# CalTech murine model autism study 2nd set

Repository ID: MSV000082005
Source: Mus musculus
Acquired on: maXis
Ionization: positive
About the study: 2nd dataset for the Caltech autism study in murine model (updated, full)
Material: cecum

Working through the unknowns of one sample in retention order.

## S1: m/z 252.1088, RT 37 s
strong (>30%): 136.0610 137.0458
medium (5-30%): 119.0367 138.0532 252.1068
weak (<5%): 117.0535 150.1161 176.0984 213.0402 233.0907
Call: Main product ions: 137.0458 C5H5N4O+, 136.0610 C5H6N5+. Tentatively Deoxyadenosine, Nc1ncnc2c1ncn2C1CC(O)C(CO)O1 (C10H13N5O3, [M+H]+). Estimated probability 0.57.
Ranked candidates for C10H13N5O3 [M+H]+: Deoxyadenosine, Nc1ncnc2c1ncn2C1CC(O)C(CO)O1, p=57%; 5'-deoxyadenosine, CC1OC(n2cnc3c(N)ncnc32)C(O)C1O, p=4%; cordycepin, Nc1ncnc2c1ncn2C1OC(CO)CC1O, p=4%; something else, p=35%

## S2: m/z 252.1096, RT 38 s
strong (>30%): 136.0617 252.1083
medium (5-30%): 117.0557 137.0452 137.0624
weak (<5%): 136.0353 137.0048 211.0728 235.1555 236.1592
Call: Tentatively Deoxyadenosine, Nc1ncnc2c1ncn2C1CC(O)C(CO)O1 (C10H13N5O3, [M+H]+). This scan alone may not settle the call. Estimated probability 0.50.
Ranked candidates for C10H13N5O3 [M+H]+: Deoxyadenosine, Nc1ncnc2c1ncn2C1CC(O)C(CO)O1, p=50%; cordycepin, Nc1ncnc2c1ncn2C1OC(CO)CC1O, p=9%; 5'-deoxyadenosine, CC1OC(n2cnc3c(N)ncnc32)C(O)C1O, p=6%; something else, p=35%

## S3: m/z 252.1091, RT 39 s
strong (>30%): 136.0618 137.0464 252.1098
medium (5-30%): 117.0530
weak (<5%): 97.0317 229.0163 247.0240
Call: Tentatively Deoxyadenosine, Nc1ncnc2c1ncn2C1CC(O)C(CO)O1 (C10H13N5O3, [M+H]+). This scan alone may not settle the call. Estimated probability 0.56.
Ranked candidates for C10H13N5O3 [M+H]+: Deoxyadenosine, Nc1ncnc2c1ncn2C1CC(O)C(CO)O1, p=56%; 5'-deoxyadenosine, CC1OC(n2cnc3c(N)ncnc32)C(O)C1O, p=4%; cordycepin, Nc1ncnc2c1ncn2C1OC(CO)CC1O, p=3%; something else, p=37%

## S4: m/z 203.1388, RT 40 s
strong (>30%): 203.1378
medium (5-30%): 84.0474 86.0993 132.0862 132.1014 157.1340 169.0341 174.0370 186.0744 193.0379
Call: Neutral losses: CH2O2 to 157.1340. Assigned ions: 157.1340 C8H17N2O+, 132.1014 C6H14NO2+. C9H19N2O3+; most likely C9H18N2O3 as [M+H]+. No structure assigned.

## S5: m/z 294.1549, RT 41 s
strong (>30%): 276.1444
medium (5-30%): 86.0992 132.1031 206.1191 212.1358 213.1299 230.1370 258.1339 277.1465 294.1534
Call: Neutral losses: H2O to 276.1444, 2 H2O to 258.1339, CH2O2 + H2O to 230.1370, C6H10O5 to 132.1031. Fragment formulas: 276.1444 C12H22NO6+, 258.1339 C12H20NO5+, 230.1370 C11H20NO4+. C12H24NO7+; most likely C12H23NO7 as [M+H]+. No structure assigned. Estimated probability 0.80.

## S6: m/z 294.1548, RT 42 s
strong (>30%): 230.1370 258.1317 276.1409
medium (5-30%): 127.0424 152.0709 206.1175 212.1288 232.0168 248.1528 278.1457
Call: Neutral losses: CH2O2 + H2O to 230.1370. C12H24NO7+; most likely C12H23NO7 as [M+H]+. No structure assigned.

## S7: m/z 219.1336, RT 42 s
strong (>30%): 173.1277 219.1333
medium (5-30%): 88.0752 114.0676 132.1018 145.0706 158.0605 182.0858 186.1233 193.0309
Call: Neutral losses: CH2O2 to 173.1277. Fragment formulas: 173.1277 C8H17N2O2+, 132.1018 C6H14NO2+, 88.0752 C4H10NO+. C9H19N2O4+; most likely C9H18N2O4 as [M+H]+. No structure assigned.

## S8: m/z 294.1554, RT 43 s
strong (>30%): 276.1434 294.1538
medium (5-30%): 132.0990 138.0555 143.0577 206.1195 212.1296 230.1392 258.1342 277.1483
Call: Neutral losses: H2O to 276.1434, 2 H2O to 258.1342, CH2O2 + H2O to 230.1392. C12H24NO7+; most likely C12H23NO7 as [M+H]+. No structure assigned. Estimated probability 0.89.

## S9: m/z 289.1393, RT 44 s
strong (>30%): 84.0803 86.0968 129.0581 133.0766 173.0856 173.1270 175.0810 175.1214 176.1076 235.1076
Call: Neutral losses: 3 H2O to 235.1076. Ion formula probably C12H21N2O6+. This scan alone may not settle the call.

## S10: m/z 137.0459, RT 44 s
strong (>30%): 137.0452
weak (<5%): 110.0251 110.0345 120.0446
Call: Neutral losses: HCN to 110.0345. Ion formula probably C5H5N4O+. This scan alone may not settle the call.

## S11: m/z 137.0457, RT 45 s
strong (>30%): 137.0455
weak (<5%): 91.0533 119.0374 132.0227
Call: Ion formula probably C5H5N4O+.

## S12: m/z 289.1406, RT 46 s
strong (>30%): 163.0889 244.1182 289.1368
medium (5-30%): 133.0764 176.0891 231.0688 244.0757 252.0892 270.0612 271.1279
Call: Neutral losses: CH3NO to 244.1182. Candidate ion formulas, none certain: C13H25N2OS2+, score 0.09.

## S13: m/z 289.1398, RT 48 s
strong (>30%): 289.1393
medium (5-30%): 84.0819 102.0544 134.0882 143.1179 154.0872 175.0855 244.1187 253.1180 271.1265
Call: Neutral losses: 2 H2O to 253.1180, CH3NO to 244.1187. Peaks explained: 244.1187 C11H18NO5+, 175.0855 C10H11N2O+, 143.1179 C7H15N2O+, 84.0819 C5H10N+. C12H21N2O6+; most likely C12H20N2O6 as [M+H]+. No structure assigned.

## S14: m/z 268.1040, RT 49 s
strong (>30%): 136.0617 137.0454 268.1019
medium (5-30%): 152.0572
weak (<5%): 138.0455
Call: Neutral losses: C5H8O4 to 136.0617. Assigned ions: 152.0572 C5H6N5O+, 137.0454 C5H5N4O+. [M+H]+ of C10H13N5O4, probably Adenosine, Nc1ncnc2c1ncn2C1OC(CO)C(O)C1O. Estimated probability 0.77.
Ranked candidates for C10H13N5O4 [M+H]+: Adenosine, Nc1ncnc2c1ncn2C1OC(CO)C(O)C1O, p=77%; something else, p=23%

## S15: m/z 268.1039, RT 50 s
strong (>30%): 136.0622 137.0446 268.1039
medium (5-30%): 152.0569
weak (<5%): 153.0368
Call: Neutral losses: C5H8O4 to 136.0622. Assigned ions: 152.0569 C5H6N5O+, 137.0446 C5H5N4O+, 136.0622 C5H6N5+. [M+H]+ of C10H13N5O4, probably Adenosine, Nc1ncnc2c1ncn2C1OC(CO)C(O)C1O. Class: Purine nucleosides. Estimated probability 0.77.
Ranked candidates for C10H13N5O4 [M+H]+: Adenosine, Nc1ncnc2c1ncn2C1OC(CO)C(O)C1O, p=77%; something else, p=23%

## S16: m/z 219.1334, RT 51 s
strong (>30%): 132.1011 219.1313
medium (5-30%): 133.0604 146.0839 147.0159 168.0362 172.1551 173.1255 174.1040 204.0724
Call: Unknown.

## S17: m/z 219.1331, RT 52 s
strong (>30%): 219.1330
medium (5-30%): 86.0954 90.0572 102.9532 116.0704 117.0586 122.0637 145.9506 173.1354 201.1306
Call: The ion is C9H19N2O4+. This scan alone may not settle the call.

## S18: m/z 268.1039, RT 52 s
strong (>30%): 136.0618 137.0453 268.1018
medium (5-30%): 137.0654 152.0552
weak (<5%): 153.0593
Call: Neutral losses: C5H8O4 to 136.0618. [M+H]+ of C10H13N5O4, probably Adenosine, Nc1ncnc2c1ncn2C1OC(CO)C(O)C1O. Estimated probability 0.77.
Ranked candidates for C10H13N5O4 [M+H]+: Adenosine, Nc1ncnc2c1ncn2C1OC(CO)C(O)C1O, p=77%; something else, p=23%

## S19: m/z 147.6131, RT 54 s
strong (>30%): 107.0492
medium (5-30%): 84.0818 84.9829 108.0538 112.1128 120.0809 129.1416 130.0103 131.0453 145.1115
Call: Unassigned.

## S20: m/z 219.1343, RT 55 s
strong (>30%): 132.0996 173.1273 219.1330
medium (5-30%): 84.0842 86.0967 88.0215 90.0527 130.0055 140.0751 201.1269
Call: Fragments: 173.1273 C8H17N2O2+, 86.0967 C5H12N+. C9H19N2O4+; most likely C9H18N2O4 as [M+H]+. No structure assigned.

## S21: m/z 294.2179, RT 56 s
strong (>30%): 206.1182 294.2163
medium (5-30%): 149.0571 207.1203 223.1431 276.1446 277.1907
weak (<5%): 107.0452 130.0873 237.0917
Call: Neutral losses: NH3 to 277.1907. C16H28N3O2+; most likely C16H27N3O2 as [M+H]+. No structure assigned. This scan alone may not settle the call. Estimated probability 0.87.

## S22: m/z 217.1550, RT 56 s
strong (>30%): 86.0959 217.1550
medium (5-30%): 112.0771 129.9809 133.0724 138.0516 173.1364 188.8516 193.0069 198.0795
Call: Small ions: 86.0959 C5H12N+.

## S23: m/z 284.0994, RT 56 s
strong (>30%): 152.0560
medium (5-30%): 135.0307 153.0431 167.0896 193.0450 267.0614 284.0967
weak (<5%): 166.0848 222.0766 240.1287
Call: Neutral losses: C5H8O4 to 152.0560. Likely Guanosine, Nc1nc2c(ncn2C2OC(CO)C(O)C2O)c(=O)[nH]1 or a close isomer (C10H13N5O5, [M+H]+). Estimated probability 0.80.
Ranked candidates for C10H13N5O5 [M+H]+: Guanosine, Nc1nc2c(ncn2C2OC(CO)C(O)C2O)c(=O)[nH]1, p=16%; Crotonoside, Nc1nc(O)nc2c1ncn2C1OC(CO)C(O)C1O, p=8%; O=c1[nH]c(NC2OCC(O)C(O)C2O)nc2nc[nH]c12, p=6%; Nc1nc2c(ncn2CC2OC(O)C(O)C2O)c(=O)[nH]1, p=5%; 7-beta-Ribofuranosylguanine, Nc1nc2ncn(C3OC(CO)C(O)C3O)c2c(=O)[nH]1, p=4%; something else, p=61%

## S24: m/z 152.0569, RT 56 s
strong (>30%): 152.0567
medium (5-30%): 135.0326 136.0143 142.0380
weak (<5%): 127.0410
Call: Ion formula probably C5H6N5O+.

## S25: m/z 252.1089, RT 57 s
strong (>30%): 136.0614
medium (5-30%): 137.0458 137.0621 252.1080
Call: Main product ions: 137.0458 C5H5N4O+, 136.0614 C5H6N5+. Tentatively Deoxyadenosine, Nc1ncnc2c1ncn2C1CC(O)C(CO)O1 (C10H13N5O3, [M+H]+). Estimated probability 0.60.
Ranked candidates for C10H13N5O3 [M+H]+: Deoxyadenosine, Nc1ncnc2c1ncn2C1CC(O)C(CO)O1, p=60%; 5'-deoxyadenosine, CC1OC(n2cnc3c(N)ncnc32)C(O)C1O, p=4%; cordycepin, Nc1ncnc2c1ncn2C1OC(CO)CC1O, p=4%; something else, p=32%

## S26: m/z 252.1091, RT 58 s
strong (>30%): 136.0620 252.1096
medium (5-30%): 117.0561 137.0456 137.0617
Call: Tentatively Deoxyadenosine, Nc1ncnc2c1ncn2C1CC(O)C(CO)O1 (C10H13N5O3, [M+H]+). Estimated probability 0.60.
Ranked candidates for C10H13N5O3 [M+H]+: Deoxyadenosine, Nc1ncnc2c1ncn2C1CC(O)C(CO)O1, p=60%; 5'-deoxyadenosine, CC1OC(n2cnc3c(N)ncnc32)C(O)C1O, p=4%; cordycepin, Nc1ncnc2c1ncn2C1OC(CO)CC1O, p=4%; something else, p=32%

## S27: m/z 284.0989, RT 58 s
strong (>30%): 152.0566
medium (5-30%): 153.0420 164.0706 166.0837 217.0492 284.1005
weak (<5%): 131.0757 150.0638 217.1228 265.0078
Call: Neutral losses: C5H8O4 to 152.0566. C10H14N5O5+; most likely C10H13N5O5 as [M+H]+. No structure assigned. Estimated probability 0.83.

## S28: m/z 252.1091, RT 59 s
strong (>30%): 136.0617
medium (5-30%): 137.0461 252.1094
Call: Peaks explained: 137.0461 C5H5N4O+, 136.0617 C5H6N5+. Tentatively Deoxyadenosine, Nc1ncnc2c1ncn2C1CC(O)C(CO)O1 (C10H13N5O3, [M+H]+). Estimated probability 0.55.
Ranked candidates for C10H13N5O3 [M+H]+: Deoxyadenosine, Nc1ncnc2c1ncn2C1CC(O)C(CO)O1, p=55%; 5'-deoxyadenosine, CC1OC(n2cnc3c(N)ncnc32)C(O)C1O, p=5%; something else, p=40%

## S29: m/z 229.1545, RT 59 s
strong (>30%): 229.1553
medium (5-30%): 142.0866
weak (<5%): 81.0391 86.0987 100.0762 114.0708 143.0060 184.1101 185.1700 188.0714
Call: Ion formula probably C11H21N2O3+. This scan alone may not settle the call.

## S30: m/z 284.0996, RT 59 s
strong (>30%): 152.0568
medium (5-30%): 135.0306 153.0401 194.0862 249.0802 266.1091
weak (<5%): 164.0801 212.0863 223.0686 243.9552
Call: Neutral losses: C5H8O4 to 152.0568. Peaks explained: 153.0401 C5H5N4O2+, 152.0568 C5H6N5O+. C10H14N5O5+; most likely C10H13N5O5 as [M+H]+. No structure assigned. Class: Purine nucleosides. Estimated probability 0.84.
